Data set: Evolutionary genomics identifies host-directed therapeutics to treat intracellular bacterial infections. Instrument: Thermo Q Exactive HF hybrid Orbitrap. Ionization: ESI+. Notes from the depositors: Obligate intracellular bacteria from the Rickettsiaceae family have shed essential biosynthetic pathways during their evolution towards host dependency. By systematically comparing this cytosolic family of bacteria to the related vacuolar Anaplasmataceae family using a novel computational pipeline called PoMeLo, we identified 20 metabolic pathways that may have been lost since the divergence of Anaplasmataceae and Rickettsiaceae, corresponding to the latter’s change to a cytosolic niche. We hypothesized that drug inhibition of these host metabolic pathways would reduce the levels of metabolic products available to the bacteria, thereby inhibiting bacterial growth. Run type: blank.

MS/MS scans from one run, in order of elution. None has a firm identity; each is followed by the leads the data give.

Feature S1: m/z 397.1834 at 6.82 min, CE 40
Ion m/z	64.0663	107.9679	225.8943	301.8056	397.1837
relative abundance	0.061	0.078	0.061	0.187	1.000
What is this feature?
Composition C18H30NaO8+; not identified further. Another ion of the same compound would help confirm this.

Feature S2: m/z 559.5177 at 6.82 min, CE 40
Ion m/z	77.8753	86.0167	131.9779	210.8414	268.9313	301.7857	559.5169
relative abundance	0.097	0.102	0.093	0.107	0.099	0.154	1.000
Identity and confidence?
Likely inorganic or metal-containing ion.

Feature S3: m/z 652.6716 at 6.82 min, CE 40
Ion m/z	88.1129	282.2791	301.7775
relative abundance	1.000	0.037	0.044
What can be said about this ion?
Low-mass fragments fit 88.1129 C5H14N+. Candidate ion formulas, none certain: C41H86N3O2+ (55% of fragment height). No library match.

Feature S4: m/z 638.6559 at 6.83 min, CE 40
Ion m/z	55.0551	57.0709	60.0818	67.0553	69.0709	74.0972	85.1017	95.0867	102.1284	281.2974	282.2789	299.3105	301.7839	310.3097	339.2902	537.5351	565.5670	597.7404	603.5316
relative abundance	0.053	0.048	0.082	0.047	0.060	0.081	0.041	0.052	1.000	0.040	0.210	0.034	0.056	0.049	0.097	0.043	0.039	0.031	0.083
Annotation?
Low-mass fragments fit 102.1284 C6H16N+, 74.0972 C4H12N+. Candidate ion formulas, none certain: C40H84N3O2+ (37% of fragment height). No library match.

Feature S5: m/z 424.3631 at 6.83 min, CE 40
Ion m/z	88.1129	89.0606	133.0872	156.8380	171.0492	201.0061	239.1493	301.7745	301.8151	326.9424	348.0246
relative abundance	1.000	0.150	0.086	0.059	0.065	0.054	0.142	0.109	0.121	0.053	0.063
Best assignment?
Best ion formula, uncertain: C22H50NO6+. Likely class: Organooxygen compounds.

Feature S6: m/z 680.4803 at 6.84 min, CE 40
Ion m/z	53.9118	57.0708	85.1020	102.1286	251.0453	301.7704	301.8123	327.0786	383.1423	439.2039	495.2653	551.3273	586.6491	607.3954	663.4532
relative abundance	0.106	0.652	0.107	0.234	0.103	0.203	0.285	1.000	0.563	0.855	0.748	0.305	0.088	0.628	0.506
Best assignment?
Best ion formula, uncertain: C42H67NO4P+.

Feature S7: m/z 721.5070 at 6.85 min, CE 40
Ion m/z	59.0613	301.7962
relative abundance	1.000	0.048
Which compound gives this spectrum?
Best ion formula, uncertain: C44H70N2O4P+. Another ion of the same compound would help confirm this.
Peaks: 59.0613: C2H7N2+

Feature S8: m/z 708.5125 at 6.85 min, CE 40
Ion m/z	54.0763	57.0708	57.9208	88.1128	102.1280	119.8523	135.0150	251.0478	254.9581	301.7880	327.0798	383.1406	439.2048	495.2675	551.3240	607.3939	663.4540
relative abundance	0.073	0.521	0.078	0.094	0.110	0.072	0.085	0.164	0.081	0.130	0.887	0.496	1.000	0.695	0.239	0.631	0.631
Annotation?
Low-mass fragments fit 102.1280 C6H16N+, 88.1128 C5H14N+. No confident formula. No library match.
